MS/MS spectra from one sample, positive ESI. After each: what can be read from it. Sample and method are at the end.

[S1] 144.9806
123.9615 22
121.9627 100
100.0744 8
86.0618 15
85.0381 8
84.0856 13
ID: Tentative composition C2H7ClO3P+. A better scan would help confirm this. Some main peaks are unassigned, so the spectrum may be mixed. It comes off at 491 s.

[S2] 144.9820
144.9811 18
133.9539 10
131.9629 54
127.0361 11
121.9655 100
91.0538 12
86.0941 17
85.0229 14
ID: Tentative composition C2H7ClO3P+. A better scan would help confirm this. Some main peaks are unassigned, so the spectrum may be mixed. It comes off at 516 s.

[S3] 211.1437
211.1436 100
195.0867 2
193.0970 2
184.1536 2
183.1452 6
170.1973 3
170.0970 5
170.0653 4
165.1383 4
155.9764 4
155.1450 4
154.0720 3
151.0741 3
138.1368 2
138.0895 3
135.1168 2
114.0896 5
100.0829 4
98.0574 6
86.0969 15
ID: Likely formula C11H18N2O2 ([M+H]+, ion C11H19N2O2+). It comes off at 517 s.

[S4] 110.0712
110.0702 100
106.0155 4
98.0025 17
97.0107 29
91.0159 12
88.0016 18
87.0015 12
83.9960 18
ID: Tentative composition C5H8N3+. A better scan would help confirm this. It comes off at 525 s.

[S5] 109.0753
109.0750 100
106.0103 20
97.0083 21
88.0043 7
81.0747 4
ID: Tentative composition C6H9N2+. A better scan would help confirm this. It comes off at 538 s.

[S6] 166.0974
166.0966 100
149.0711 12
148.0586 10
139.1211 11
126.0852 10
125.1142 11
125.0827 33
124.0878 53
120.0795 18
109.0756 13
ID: Likely formula C8H11N3O ([M+H]+, ion C8H12N3O+). It comes off at 544 s.

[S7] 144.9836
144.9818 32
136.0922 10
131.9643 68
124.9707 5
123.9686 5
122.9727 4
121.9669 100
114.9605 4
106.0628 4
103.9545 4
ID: Tentative composition C5H2N2NaS+. A better scan would help confirm this. Some main peaks are unassigned, so the spectrum may be mixed. It comes off at 550 s.

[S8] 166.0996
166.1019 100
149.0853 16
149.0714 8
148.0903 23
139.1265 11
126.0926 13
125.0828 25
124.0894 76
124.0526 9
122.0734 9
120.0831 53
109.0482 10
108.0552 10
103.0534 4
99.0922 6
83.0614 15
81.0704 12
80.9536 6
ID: Precursor loses C2H2O to 124.0894, C3H6 to 124.0526. Fragments with one fitting formula: 99.0922 C5H11N2+, 81.0704 C6H9+. No formula scored well. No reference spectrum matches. It comes off at 576 s.

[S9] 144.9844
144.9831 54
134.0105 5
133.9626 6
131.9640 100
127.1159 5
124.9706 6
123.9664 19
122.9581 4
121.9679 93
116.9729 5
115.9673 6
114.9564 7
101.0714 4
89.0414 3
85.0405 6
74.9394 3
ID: Reads as inorganic or metal-containing ion. A better scan would help confirm this. Estimated probability 0.55. It comes off at 582 s.

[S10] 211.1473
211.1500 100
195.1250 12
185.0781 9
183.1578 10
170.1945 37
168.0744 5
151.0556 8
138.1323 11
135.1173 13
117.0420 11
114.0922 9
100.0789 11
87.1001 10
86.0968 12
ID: Fragments with one fitting formula: 135.1173 C10H15+. No formula scored well. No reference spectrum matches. It comes off at 583 s.

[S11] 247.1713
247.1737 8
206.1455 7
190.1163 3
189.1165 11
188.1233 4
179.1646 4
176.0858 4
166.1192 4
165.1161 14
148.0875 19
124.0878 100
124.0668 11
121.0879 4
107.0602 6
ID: Tentative composition C16H23O2+. A better scan would help confirm this. Estimated probability 0.86. It comes off at 599 s.
Peak formulas, by exact mass: 148.0875 C10H12O+•

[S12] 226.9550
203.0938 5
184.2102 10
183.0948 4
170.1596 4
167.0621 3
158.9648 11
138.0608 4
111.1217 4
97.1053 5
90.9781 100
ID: Reads as inorganic or metal-containing ion. A better scan would help confirm this. Estimated probability 0.58. It comes off at 600 s.

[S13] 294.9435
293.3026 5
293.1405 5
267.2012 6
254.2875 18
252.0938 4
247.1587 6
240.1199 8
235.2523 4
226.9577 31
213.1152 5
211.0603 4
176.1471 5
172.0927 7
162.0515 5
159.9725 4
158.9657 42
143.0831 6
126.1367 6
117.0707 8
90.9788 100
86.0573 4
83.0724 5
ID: Reads as inorganic or metal-containing ion. Estimated probability 0.80. It comes off at 600 s.

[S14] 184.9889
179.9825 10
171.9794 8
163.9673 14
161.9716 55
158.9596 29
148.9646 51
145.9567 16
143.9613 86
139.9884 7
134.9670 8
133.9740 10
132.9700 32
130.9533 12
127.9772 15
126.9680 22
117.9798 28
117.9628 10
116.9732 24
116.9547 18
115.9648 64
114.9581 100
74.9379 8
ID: Reads as inorganic or metal-containing ion. Estimated probability 0.80. It comes off at 601 s.

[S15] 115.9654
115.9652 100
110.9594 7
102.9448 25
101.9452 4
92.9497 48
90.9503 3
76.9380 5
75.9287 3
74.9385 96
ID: Reads as inorganic or metal-containing ion. Estimated probability 0.80. It comes off at 602 s.

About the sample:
Source given for the study: Homo sapiens
Acquired on: maXis
Run details: method: C18 reverse phase, positive ESI, maXis Impact HD; setting: anaerobic; medium: tryptic soy broth; material: culture supernatant; strain: Bifidobacterium longum subsp. longum 44B; extract: SPE, 100% methanol elution
Dataset: HMP cultures full set
Accession: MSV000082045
